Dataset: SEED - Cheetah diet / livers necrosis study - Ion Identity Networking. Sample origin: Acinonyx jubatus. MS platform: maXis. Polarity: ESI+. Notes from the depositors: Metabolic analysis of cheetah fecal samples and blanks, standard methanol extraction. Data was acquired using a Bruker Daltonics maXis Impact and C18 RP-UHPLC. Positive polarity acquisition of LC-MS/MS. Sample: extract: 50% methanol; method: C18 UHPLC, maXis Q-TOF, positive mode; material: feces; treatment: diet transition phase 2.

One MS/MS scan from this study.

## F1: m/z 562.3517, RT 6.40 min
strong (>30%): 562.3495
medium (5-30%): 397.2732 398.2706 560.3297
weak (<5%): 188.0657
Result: Tentative composition C33H49NNaO5+. Class: Steroids and steroid derivatives. Estimated probability 0.80.
Annotated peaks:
- 562.3495 precursor
- 398.2706 C25H36NO3+
